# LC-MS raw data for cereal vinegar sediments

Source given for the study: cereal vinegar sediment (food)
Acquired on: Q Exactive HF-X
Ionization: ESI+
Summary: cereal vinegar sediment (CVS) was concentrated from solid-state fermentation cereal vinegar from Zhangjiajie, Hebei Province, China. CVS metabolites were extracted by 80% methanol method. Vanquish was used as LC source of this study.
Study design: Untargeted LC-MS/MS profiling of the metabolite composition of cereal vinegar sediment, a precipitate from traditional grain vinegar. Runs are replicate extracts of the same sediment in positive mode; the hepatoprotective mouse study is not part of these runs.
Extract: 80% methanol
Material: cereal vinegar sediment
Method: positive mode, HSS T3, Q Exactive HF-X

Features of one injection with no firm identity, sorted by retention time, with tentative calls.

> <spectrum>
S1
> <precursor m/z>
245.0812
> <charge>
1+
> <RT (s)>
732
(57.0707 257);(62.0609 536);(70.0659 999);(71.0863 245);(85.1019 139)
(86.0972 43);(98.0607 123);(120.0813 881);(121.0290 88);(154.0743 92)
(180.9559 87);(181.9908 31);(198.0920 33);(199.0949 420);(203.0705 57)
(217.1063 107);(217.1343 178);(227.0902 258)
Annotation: Fragments with one fitting formula: 98.0607 C5H8NO+, 85.1019 C6H13+, 71.0863 C5H11+, 70.0659 C4H8N+, 62.0609 C2H8NO+, 57.0707 C4H9+. Possible markers: 70.0659 (proline immonium).

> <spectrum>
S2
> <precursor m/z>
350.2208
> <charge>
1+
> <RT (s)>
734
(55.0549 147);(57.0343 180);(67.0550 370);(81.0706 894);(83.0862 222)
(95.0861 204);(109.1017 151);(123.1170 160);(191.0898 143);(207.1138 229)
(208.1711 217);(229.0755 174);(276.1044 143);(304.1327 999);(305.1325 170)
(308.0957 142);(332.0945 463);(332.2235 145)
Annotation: Fragments with one fitting formula: 123.1170 C9H15+, 109.1017 C8H13+, 95.0861 C7H11+, 83.0862 C6H11+, 81.0706 C6H9+, 67.0550 C5H7+, 57.0343 C3H5O+, 55.0549 C4H7+.

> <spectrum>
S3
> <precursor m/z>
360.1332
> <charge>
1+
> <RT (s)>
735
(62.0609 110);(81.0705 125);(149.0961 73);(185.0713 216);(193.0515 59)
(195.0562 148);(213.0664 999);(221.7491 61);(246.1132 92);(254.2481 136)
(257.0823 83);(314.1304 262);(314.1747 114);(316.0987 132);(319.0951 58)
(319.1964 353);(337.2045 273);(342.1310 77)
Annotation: Losses from the precursor: CH2O2 to 314.1304. Fragments with one fitting formula: 81.0705 C6H9+, 62.0609 C2H8NO+.

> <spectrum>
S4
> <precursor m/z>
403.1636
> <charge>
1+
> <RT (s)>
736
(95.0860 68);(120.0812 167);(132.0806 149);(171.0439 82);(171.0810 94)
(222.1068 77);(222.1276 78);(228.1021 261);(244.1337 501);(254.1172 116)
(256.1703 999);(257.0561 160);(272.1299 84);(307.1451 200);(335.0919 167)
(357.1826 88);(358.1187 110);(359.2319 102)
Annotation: Fragments with one fitting formula: 120.0812 C8H10N+, 95.0860 C7H11+. Possible markers: 120.0812 (phenylalanine immonium).

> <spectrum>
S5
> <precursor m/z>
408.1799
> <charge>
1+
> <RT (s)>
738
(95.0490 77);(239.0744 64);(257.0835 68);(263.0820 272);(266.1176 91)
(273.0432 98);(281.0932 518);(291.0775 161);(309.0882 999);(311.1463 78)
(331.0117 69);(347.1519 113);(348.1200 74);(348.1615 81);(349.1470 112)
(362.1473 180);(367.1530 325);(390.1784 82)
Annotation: Unassigned.

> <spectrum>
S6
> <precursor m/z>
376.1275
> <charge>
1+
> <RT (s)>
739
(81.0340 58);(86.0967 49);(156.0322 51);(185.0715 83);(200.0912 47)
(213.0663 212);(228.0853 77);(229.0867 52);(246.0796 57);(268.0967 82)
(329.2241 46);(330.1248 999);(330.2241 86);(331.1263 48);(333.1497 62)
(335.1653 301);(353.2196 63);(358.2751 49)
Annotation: Losses from the precursor: CH2O2 to 330.1248. Fragments with one fitting formula: 81.0340 C5H5O+.

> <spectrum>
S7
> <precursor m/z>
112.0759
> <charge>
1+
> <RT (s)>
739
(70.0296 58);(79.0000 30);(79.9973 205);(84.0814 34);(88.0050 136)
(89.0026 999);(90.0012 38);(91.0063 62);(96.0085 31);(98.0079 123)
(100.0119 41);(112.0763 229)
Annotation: Best ion formula, uncertain: C6H10NO+. Another ion of the same compound would help confirm this. Much of the strong signal is not assigned to this ion.

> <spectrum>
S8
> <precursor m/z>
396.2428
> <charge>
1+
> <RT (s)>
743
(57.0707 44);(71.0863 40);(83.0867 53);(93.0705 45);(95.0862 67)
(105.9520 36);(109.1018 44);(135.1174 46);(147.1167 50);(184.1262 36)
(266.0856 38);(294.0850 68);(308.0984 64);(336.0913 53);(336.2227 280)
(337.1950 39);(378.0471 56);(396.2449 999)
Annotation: Losses from the precursor: C2H4O2 to 336.2227. Fragments with one fitting formula: 135.1174 C10H15+, 109.1018 C8H13+, 95.0862 C7H11+, 93.0705 C7H9+, 71.0863 C5H11+, 57.0707 C4H9+.

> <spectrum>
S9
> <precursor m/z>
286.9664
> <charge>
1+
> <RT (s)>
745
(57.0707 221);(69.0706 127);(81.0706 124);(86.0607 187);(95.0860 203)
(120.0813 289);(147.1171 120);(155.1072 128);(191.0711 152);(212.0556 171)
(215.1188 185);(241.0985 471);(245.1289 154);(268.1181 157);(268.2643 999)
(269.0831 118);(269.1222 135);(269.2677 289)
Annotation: Fragments with one fitting formula: 86.0607 C4H8NO+, 81.0706 C6H9+, 69.0706 C5H9+, 57.0707 C4H9+.

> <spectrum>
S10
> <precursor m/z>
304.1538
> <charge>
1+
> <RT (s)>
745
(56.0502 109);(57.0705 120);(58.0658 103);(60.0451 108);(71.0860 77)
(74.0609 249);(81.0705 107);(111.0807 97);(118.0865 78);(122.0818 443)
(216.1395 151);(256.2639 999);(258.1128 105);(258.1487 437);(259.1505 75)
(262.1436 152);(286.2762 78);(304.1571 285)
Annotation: Best ion formula, uncertain: C17H22NO4+.

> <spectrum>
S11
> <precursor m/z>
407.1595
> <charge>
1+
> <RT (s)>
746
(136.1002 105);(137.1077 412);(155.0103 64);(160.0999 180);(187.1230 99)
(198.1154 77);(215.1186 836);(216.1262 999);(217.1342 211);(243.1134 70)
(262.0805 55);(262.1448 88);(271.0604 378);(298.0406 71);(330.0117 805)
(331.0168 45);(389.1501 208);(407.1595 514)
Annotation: Losses from the precursor: H2O to 389.1501. Fragments with one fitting formula: 137.1077 C8H13N2+.

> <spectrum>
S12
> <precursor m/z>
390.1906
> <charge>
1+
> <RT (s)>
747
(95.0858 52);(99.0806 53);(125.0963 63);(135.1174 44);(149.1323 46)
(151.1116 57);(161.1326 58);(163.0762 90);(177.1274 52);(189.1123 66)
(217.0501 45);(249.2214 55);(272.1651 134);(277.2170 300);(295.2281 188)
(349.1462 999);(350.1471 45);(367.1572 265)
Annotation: Fragments with one fitting formula: 161.1326 C12H17+, 99.0806 C6H11O+, 95.0858 C7H11+.

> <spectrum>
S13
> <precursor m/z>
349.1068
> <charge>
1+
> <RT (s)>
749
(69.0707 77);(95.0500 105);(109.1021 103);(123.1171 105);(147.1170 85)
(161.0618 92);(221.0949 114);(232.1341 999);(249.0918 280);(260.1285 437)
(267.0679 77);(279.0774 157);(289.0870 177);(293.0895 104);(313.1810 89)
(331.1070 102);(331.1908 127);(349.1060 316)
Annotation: Losses from the precursor: C2H4O2 to 289.0870. Fragments with one fitting formula: 147.1170 C11H15+, 123.1171 C9H15+, 109.1021 C8H13+, 95.0500 C6H7O+, 69.0707 C5H9+.

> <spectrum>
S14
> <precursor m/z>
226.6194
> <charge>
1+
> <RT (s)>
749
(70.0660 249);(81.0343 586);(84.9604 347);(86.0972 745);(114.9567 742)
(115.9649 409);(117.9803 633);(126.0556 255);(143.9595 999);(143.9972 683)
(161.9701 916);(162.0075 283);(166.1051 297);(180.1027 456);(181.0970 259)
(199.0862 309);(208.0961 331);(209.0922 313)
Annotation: Not annotated.

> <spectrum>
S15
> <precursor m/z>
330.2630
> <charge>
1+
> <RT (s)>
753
(57.0705 35) = C4H9+;(73.0293 393) = C3H5O2+;(74.0609 160) = C3H8NO+;(86.0973 95) = C5H12N+;(87.0444 53) = C4H7O2+
(88.0762 29) = C4H10NO+;(95.0859 24) = C7H11+;(116.0710 39) = C5H10NO2+;(212.2369 50);(258.2434 104) = C15H32NO2+
(284.1292 23);(284.2596 588) = C17H34NO2+;(285.2620 32);(302.1760 27);(312.1250 89)
(312.2895 40);(313.2139 125);(330.2636 999) = C18H36NO4+ precursor
Annotation: Ion C18H36NO4+, likely [M+H]+ of C18H35NO4; structure open. (p = 0.84)

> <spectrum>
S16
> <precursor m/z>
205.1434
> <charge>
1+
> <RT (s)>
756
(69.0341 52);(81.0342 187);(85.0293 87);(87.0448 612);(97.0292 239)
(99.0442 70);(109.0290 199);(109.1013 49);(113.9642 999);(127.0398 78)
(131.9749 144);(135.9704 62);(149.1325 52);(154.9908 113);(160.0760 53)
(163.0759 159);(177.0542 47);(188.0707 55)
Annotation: Ion C10H21O4+, likely [M+H]+ of C10H20O4; structure open.

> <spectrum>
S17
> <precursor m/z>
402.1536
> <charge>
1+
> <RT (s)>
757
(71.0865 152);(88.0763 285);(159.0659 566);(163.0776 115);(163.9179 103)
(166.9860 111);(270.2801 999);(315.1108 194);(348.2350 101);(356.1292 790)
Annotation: Fragments with one fitting formula: 159.0659 C7H11O4+, 88.0763 C4H10NO+.

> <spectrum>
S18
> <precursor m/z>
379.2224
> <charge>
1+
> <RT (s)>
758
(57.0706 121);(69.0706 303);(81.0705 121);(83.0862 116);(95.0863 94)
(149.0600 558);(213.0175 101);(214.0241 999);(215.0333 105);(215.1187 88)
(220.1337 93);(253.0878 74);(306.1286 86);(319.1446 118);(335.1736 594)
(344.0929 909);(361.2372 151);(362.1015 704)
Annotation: Fragments with one fitting formula: 95.0863 C7H11+, 83.0862 C6H11+, 81.0705 C6H9+, 69.0706 C5H9+, 57.0706 C4H9+.

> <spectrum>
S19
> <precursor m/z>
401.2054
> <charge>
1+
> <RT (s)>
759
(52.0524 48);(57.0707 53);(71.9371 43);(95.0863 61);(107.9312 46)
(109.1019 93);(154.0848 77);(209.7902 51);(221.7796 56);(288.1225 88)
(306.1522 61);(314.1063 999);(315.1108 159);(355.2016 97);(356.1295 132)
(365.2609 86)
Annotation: Fragments with one fitting formula: 109.1019 C8H13+, 95.0863 C7H11+, 57.0707 C4H9+.

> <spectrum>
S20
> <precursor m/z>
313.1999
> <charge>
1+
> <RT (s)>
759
(55.0550 72) = C4H7+;(57.0343 260) = C3H5O+;(57.0707 999) = C4H9+;(67.0551 126) = C5H7+;(69.0707 207) = C5H9+
(71.0863 769) = C5H11+;(81.0706 308) = C6H9+;(83.0863 304) = C6H11+;(85.1019 530) = C6H13+;(95.0862 454) = C7H11+
(97.1020 158) = C7H13+;(109.1017 266) = C8H13+;(123.1174 137) = C9H15+;(137.0597 55) = C8H9O2+;(137.1331 58) = C10H17+
(154.0864 54);(181.1341 120);(257.2475 167)
Annotation: Best ion formula, uncertain: C17H29O5+. The call may need more than this one scan. (p = 0.60)

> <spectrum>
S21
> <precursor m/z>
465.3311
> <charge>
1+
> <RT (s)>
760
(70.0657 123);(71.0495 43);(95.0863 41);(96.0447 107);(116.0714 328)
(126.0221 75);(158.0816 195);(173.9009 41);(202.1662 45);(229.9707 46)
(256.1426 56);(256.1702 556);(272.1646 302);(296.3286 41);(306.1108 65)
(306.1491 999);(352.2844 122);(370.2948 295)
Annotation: Fragments with one fitting formula: 158.0816 C7H12NO3+, 116.0714 C5H10NO2+, 96.0447 C5H6NO+, 70.0657 C4H8N+.

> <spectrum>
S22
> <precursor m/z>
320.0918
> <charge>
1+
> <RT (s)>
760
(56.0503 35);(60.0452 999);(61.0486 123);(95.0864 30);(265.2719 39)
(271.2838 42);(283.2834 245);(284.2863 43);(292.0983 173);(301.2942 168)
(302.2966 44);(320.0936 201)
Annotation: Tentative formulas, best first: C19H14NO4+ (score 0.42, explains 52%). Losses from the precursor: CO to 292.0983. Fragments with one fitting formula: 60.0452 C2H6NO+.

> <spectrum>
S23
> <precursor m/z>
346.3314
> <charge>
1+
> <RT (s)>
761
(87.0448 12) = C4H7O2+;(88.0765 10);(95.0862 8);(102.0919 10) = C5H12NO+;(204.1032 8)
(220.0978 26);(284.2958 249) = C18H38NO+;(285.2990 12);(328.3229 23) = C20H42NO2+;(346.3324 999) = C20H44NO3+ precursor
Annotation: [M+H]+ of C20H43NO3; a weak lead is 2-[2-(2-hydroxyethoxy)ethyl-tetradecylamino]ethanol, CCCCCCCCCCCCCCN(CCO)CCOCCO or something close to it. Likely class: Organonitrogen compounds. (p = 0.63).
Chance of each structure for C20H43NO3 [M+H]+: 63% 2-[2-(2-hydroxyethoxy)ethyl-tetradecylamino]ethanol, CCCCCCCCCCCCCCN(CCO)CCOCCO | 37% not listed

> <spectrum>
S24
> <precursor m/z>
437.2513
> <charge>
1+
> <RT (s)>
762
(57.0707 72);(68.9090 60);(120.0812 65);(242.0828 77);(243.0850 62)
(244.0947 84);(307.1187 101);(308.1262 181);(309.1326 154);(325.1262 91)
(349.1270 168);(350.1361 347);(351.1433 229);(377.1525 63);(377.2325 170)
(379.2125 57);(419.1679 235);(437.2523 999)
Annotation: Losses from the precursor: C2H4O2 to 377.2325. Fragments with one fitting formula: 120.0812 C8H10N+, 57.0707 C4H9+. Possible markers: 120.0812 (phenylalanine immonium).

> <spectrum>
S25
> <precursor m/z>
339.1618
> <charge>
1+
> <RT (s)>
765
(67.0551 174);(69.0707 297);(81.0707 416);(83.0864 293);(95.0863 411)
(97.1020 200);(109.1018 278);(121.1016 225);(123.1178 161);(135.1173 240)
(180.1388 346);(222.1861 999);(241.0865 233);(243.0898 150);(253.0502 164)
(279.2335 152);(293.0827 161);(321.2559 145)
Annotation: Fragments with one fitting formula: 135.1173 C10H15+, 123.1178 C9H15+, 121.1016 C9H13+, 109.1018 C8H13+, 97.1020 C7H13+, 95.0863 C7H11+, 83.0864 C6H11+, 81.0707 C6H9+, 69.0707 C5H9+, 67.0551 C5H7+.
